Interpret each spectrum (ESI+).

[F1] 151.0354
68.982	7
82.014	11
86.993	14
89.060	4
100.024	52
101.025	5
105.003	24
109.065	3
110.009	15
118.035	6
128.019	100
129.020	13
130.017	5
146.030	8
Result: Reads as magnesium adduct ion (MgC5H7N2O2+). It comes off at 4.2 min.

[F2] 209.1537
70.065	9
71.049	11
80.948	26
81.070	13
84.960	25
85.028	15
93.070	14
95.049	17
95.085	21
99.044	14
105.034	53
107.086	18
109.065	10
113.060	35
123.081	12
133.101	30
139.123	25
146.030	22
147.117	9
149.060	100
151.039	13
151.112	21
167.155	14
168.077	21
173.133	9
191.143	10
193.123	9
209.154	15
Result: Best ion formula, uncertain: C13H21O2+. It comes off at 4.4 min.
Peak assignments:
- 71.049 C4H7O+ (C9H14O lost)
- 81.070 C6H9+ (C7H12O2 lost)
- 85.028 C4H5O2+ (C9H16 lost)
- 93.070 C7H9+ (C6H12O2 lost)
- 95.049 C6H7O+ (C7H14O lost)
- 95.085 C7H11+ (C6H10O2 lost)
- 99.044 C5H7O2+ (C8H14 lost)
- 105.034 C7H5O+ (C6H16O lost)
- 107.086 C8H11+ (C5H10O2 lost)
- 109.065 C7H9O+ (C6H12O lost)
- 113.060 C6H9O2+ (C7H12 lost)
- 123.081 C8H11O+ (C5H10O lost)
- 133.101 C10H13+ (C3H8O2 lost)
- 147.117 C11H15+ (C2H6O2 lost)
- 151.112 C10H15O+ (C3H6O lost)
- 173.133 C13H17+ (2 H2O lost)
- 191.143 C13H19O+ (H2O lost)
- 193.123 C12H17O2+ (CH4 lost)
- 209.154 precursor

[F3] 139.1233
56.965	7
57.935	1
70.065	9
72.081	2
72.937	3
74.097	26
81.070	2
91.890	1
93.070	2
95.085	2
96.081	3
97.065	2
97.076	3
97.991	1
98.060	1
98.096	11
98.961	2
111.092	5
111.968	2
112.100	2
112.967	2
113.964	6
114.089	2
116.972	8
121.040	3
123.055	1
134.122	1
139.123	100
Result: Best ion formula, uncertain: C8H15N2+. The call may need more than this one scan. It comes off at 4.6 min.
Peak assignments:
- 70.065 C4H8N+ (C4H7N lost)
- 72.081 C4H10N+ (C4H5N lost)
- 74.097 C4H12N+ (C4H3N lost)
- 81.070 C6H9+ (C2H6N2 lost)
- 93.070 C7H9+ (CH6N2 lost)
- 95.085 C7H11+ (CH4N2 lost)
- 96.081 C6H10N+ (C2H5N lost)
- 97.076 C5H9N2+ (C3H6 lost)
- 98.096 C6H12N+ (C2H3N lost)
- 111.092 C6H11N2+ (C2H4 lost)
- 139.123 precursor

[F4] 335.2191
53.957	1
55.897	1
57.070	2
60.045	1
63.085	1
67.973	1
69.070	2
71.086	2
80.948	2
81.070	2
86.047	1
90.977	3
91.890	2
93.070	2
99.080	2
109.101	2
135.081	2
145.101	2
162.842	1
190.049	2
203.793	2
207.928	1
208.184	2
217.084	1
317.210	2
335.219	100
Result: The ion is C18H32NaO4+. This ion alone may not settle the call. It comes off at 4.5 min.

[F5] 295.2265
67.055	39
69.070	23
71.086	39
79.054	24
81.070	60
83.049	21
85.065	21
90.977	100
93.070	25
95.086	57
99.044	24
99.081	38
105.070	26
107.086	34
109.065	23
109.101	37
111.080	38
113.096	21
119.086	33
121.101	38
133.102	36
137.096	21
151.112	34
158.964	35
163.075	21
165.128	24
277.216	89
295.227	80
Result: Ion C18H31O3+, likely [M+H]+ of C18H30O3; structure open. It comes off at 4.1 min.
Peak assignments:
- 67.055 C5H7+
- 69.070 C5H9+
- 71.086 C5H11+
- 79.054 C6H7+
- 81.070 C6H9+
- 83.049 C5H7O+
- 85.065 C5H9O+
- 93.070 C7H9+
- 95.086 C7H11+
- 99.044 C5H7O2+ (C13H24O lost)
- 99.081 C6H11O+ (C12H20O2 lost)
- 105.070 C8H9+ (C10H22O3 lost)
- 107.086 C8H11+ (C10H20O3 lost)
- 109.065 C7H9O+ (C11H22O2 lost)
- 109.101 C8H13+ (C10H18O3 lost)
- 111.080 C7H11O+ (C11H20O2 lost)
- 113.096 C7H13O+ (C11H18O2 lost)
- 119.086 C9H11+ (C9H20O3 lost)
- 121.101 C9H13+ (C9H18O3 lost)
- 133.102 C10H13+ (C8H18O3 lost)
- 137.096 C9H13O+ (C9H18O2 lost)
- 151.112 C10H15O+ (C8H16O2 lost)
- 165.128 C11H17O+ (C7H14O2 lost)
- 277.216 C18H29O2+ (H2O lost)
- 295.227 precursor

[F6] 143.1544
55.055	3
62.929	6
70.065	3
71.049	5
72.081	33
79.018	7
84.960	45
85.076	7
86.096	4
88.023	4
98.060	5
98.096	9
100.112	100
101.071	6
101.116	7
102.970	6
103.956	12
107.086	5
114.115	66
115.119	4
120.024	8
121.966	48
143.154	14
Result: Ion C8H19N2+, likely [M+H]+ of C8H18N2; structure open. It comes off at 4.5 min.
Peak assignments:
- 72.081 C4H10N+ (C4H9N lost)
- 85.076 C4H9N2+ (C4H10 lost)
- 86.096 C5H12N+ (C3H7N lost)
- 98.096 C6H12N+ (C2H7N lost)
- 100.112 C6H14N+ (C2H5N lost)
- 143.154 precursor

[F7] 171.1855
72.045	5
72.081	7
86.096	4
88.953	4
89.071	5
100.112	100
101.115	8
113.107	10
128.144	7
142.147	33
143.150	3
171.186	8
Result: Ion C10H23N2+, likely [M+H]+ of C10H22N2; structure open. It comes off at 3.9 min.
Peak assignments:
- 72.081 C4H10N+ (C6H13N lost)
- 86.096 C5H12N+ (C5H11N lost)
- 100.112 C6H14N+ (C4H9N lost)
- 113.107 C6H13N2+ (C4H10 lost)
- 128.144 C8H18N+ (C2H5N lost)
- 171.186 precursor
Possible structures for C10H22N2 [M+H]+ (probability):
- N,N,N',N'-tetraethylethene-1,2-diamine, CCN(C=CN(CC)CC)CC (14%)
- other (86%)

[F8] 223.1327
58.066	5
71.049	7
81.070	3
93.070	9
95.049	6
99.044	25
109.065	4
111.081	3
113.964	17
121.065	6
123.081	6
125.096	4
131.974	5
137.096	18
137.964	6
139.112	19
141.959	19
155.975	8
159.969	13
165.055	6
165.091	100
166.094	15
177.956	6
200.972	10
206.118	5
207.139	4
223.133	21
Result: Ion C13H19O3+, likely [M+H]+ of C13H18O3; structure open. It comes off at 4.1 min.
Peak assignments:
- 71.049 C4H7O+ (C9H12O2 lost)
- 93.070 C7H9+ (C6H10O3 lost)
- 95.049 C6H7O+ (C7H12O2 lost)
- 99.044 C5H7O2+ (C8H12O lost)
- 109.065 C7H9O+ (C6H10O2 lost)
- 121.065 C8H9O+ (C5H10O2 lost)
- 123.081 C8H11O+ (C5H8O2 lost)
- 137.096 C9H13O+ (C4H6O2 lost)
- 139.112 C9H15O+ (C4H4O2 lost)
- 165.055 C9H9O3+ (C4H10 lost)
- 165.091 C10H13O2+ (C3H6O lost)
- 223.133 precursor

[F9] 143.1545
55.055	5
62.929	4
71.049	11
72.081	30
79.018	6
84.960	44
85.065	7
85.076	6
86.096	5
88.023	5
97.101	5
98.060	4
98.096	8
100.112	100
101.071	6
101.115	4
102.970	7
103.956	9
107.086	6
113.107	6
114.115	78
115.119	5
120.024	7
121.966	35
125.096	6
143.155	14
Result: Ion C8H19N2+, likely [M+H]+ of C8H18N2; structure open. It comes off at 4.3 min.
Peak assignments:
- 55.055 C4H7+ (C4H12N2 lost)
- 72.081 C4H10N+ (C4H9N lost)
- 85.076 C4H9N2+ (C4H10 lost)
- 86.096 C5H12N+ (C3H7N lost)
- 97.101 C7H13+ (CH6N2 lost)
- 98.096 C6H12N+ (C2H7N lost)
- 100.112 C6H14N+ (C2H5N lost)
- 113.107 C6H13N2+ (C2H6 lost)
- 143.155 precursor

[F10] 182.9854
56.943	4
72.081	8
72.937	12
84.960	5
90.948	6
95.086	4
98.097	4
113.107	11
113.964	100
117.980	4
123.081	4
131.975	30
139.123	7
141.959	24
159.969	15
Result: Reads as inorganic or metal-containing ion. It comes off at 4.1 min.

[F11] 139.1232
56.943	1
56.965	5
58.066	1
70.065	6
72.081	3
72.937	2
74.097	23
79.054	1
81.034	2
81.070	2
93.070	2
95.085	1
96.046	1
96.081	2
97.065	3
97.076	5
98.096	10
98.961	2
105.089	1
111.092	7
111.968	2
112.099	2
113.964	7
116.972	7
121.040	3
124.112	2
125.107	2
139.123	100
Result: Best ion formula, uncertain: C8H15N2+. The call may need more than this one scan. It comes off at 4.4 min.
Peak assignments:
- 58.066 C3H8N+ (C5H7N lost)
- 70.065 C4H8N+ (C4H7N lost)
- 72.081 C4H10N+ (C4H5N lost)
- 74.097 C4H12N+ (C4H3N lost)
- 79.054 C6H7+ (C2H8N2 lost)
- 81.070 C6H9+ (C2H6N2 lost)
- 93.070 C7H9+ (CH6N2 lost)
- 95.085 C7H11+ (CH4N2 lost)
- 96.081 C6H10N+ (C2H5N lost)
- 97.076 C5H9N2+ (C3H6 lost)
- 98.096 C6H12N+ (C2H3N lost)
- 111.092 C6H11N2+ (C2H4 lost)
- 125.107 C7H13N2+ (CH2 lost)
- 139.123 precursor

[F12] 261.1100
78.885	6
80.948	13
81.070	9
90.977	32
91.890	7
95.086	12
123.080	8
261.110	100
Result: Best ion formula, uncertain: C13H18NaO4+. This ion alone may not settle the call. It comes off at 4.5 min.

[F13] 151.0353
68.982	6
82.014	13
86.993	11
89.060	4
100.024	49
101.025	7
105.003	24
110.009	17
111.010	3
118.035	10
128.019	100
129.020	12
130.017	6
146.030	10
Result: Reads as magnesium adduct ion (MgC5H7N2O2+). It comes off at 4.7 min.

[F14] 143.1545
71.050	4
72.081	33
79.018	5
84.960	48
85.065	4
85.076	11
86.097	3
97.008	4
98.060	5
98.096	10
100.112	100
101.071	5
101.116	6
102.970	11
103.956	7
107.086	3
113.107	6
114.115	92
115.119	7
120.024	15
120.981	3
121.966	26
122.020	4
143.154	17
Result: Ion C8H19N2+, likely [M+H]+ of C8H18N2; structure open. It comes off at 3.9 min.
Peak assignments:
- 72.081 C4H10N+ (C4H9N lost)
- 85.076 C4H9N2+ (C4H10 lost)
- 98.096 C6H12N+ (C2H7N lost)
- 100.112 C6H14N+ (C2H5N lost)
- 113.107 C6H13N2+ (C2H6 lost)
- 143.154 precursor

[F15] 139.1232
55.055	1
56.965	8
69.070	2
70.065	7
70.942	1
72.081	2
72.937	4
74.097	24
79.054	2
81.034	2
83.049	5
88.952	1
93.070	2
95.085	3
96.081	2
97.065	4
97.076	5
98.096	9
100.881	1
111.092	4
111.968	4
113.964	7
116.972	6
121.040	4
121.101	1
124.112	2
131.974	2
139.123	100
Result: Best ion formula, uncertain: C8H15N2+. The call may need more than this one scan. It comes off at 4.1 min.
Peak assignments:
- 55.055 C4H7+ (C4H8N2 lost)
- 69.070 C5H9+ (C3H6N2 lost)
- 70.065 C4H8N+ (C4H7N lost)
- 72.081 C4H10N+ (C4H5N lost)
- 74.097 C4H12N+ (C4H3N lost)
- 79.054 C6H7+ (C2H8N2 lost)
- 93.070 C7H9+ (CH6N2 lost)
- 95.085 C7H11+ (CH4N2 lost)
- 96.081 C6H10N+ (C2H5N lost)
- 97.076 C5H9N2+ (C3H6 lost)
- 98.096 C6H12N+ (C2H3N lost)
- 111.092 C6H11N2+ (C2H4 lost)
- 139.123 precursor

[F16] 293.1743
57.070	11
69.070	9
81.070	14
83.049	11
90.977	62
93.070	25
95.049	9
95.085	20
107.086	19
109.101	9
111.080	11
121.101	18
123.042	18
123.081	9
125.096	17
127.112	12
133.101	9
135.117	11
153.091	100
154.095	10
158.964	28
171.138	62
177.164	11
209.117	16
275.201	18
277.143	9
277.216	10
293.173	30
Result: Ion C17H25O4+, likely [M+H]+ of C17H24O4; structure open. It comes off at 4.3 min.
Peak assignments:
- 57.070 C4H9+
- 69.070 C5H9+
- 81.070 C6H9+
- 83.049 C5H7O+
- 93.070 C7H9+
- 95.049 C6H7O+ (C11H18O3 lost)
- 95.085 C7H11+ (C10H14O4 lost)
- 107.086 C8H11+ (C9H14O4 lost)
- 109.101 C8H13+ (C9H12O4 lost)
- 111.080 C7H11O+ (C10H14O3 lost)
- 121.101 C9H13+ (C8H12O4 lost)
- 123.081 C8H11O+ (C9H14O3 lost)
- 125.096 C8H13O+ (C9H12O3 lost)
- 127.112 C8H15O+ (C9H10O3 lost)
- 133.101 C10H13+ (C7H12O4 lost)
- 135.117 C10H15+ (C7H10O4 lost)
- 153.091 C9H13O2+ (C8H12O2 lost)
- 171.138 C10H19O2+ (C7H6O2 lost)
- 177.164 C13H21+ (C4H4O4 lost)
- 209.117 C12H17O3+ (C5H8O lost)
- 277.143 C16H21O4+ (CH4 lost)
- 293.173 precursor
Possible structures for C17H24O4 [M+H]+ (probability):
- CC1(C)CC(=O)C(CC2=C(O)CC(C)(C)CC2=O)C(=O)C1 (39%)
- other (61%)

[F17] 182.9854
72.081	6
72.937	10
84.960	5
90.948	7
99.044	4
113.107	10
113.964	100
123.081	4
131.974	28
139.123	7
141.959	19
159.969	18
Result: Reads as inorganic or metal-containing ion. It comes off at 4.4 min.

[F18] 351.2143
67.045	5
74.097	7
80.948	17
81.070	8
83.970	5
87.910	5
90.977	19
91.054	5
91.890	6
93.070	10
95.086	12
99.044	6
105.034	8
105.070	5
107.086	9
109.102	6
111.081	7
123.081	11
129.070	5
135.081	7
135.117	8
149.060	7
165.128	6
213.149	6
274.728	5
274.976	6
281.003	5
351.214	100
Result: Ion C18H32NaO5+, likely [M+Na]+ of C18H32O5; structure open. This ion alone may not settle the call. It comes off at 4.0 min.
Peak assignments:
- 81.070 C6H9+
- 91.054 C7H7+
- 93.070 C7H9+
- 95.086 C7H11+
- 99.044 C5H7O2+
- 105.034 C7H5O+
- 105.070 C8H9+
- 107.086 C8H11+
- 109.102 C8H13+
- 111.081 C7H11O+
- 123.081 C8H11O+
- 129.070 C10H9+
- 135.081 C9H11O+
- 135.117 C10H15+
- 149.060 C9H9O2+
- 165.128 C11H17O+ (C7H15NaO4 lost)
- 213.149 C12H21O3+ (C6H11NaO2 lost)
- 351.214 precursor

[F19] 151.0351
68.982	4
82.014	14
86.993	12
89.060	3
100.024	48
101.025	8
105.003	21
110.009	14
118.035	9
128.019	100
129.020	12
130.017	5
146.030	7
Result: Reads as magnesium adduct ion (MgC5H7N2O2+). It comes off at 3.9 min.

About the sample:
Species: Homo sapiens
Acquired on: Q Exactive
Study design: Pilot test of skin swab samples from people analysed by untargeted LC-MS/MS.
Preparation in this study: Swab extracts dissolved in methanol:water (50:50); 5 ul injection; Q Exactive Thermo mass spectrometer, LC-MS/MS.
Sample metadata: method: Q Exactive, LC-MS/MS; extract: methanol:water (50:50); material: skin swab
Project: CMI Loreal pilot swab samples test
